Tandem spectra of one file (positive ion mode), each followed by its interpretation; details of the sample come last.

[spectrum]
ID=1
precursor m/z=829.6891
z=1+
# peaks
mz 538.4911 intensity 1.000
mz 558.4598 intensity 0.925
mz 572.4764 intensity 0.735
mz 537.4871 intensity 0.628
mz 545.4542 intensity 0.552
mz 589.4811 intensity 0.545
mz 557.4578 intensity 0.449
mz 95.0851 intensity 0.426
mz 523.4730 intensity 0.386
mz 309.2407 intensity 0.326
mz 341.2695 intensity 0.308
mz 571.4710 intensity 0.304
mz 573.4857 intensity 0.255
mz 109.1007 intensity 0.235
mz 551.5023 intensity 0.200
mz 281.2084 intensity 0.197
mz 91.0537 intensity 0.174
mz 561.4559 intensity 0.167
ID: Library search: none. No formula scored well. By mass alone: 109.1007 C8H13+, 95.0851 C7H11+, 91.0537 C7H7+. Elutes at 13.6 min.

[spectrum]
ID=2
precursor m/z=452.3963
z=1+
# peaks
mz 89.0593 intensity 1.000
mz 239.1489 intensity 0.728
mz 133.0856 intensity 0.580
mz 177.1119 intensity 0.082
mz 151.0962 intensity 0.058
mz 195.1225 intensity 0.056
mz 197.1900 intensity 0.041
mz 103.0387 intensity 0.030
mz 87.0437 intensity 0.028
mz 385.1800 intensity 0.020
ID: [M+NH4]+ of C24H50O6; probably CCCCCCCCCCCCCCOCCOCCOCCOCCOCCO or a near isomer. Class: Organooxygen compounds. Elutes at 13.6 min.
Structure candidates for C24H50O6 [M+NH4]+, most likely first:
- CCCCCCCCCCCCCCOCCOCCOCCOCCOCCO, p=0.75
- none of these, p=0.25
Fragment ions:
- 151.0962 C6H15O4+
- 195.1225 C8H19O5+
- 197.1900 C13H25O+
- 239.1489 C10H23O6+

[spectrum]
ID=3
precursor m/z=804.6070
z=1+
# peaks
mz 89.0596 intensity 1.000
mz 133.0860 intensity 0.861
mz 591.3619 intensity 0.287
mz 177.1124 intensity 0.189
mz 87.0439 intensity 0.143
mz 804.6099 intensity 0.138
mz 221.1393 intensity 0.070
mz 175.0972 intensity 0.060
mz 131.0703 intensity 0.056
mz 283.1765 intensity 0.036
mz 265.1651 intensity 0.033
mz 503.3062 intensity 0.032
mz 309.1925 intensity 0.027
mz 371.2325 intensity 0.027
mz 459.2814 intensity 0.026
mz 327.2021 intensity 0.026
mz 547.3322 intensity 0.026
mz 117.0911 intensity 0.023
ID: Ion formula probably C40H86NO14+. Class: Organooxygen compounds. Elutes at 13.6 min.
Structure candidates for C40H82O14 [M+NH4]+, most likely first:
- CCCCCCCCCCCCCCOCCOCCOCCOCCOCCOCCOCCOCCOCCOCCOCCOCCOCCO, p=0.42
- none of these, p=0.58
Fragment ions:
- 87.0439 C4H7O2+
- 89.0596 C4H9O2+
- 131.0703 C6H11O3+
- 133.0860 C6H13O3+
- 175.0972 C8H15O4+
- 177.1124 C8H17O4+
- 804.6099 precursor

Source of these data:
Species: Escherichia coli
Mass spectrometer: Orbitrap ID-X
Method: Orbitrap ID-X LC-MS/MS
Extract: butanol
Title: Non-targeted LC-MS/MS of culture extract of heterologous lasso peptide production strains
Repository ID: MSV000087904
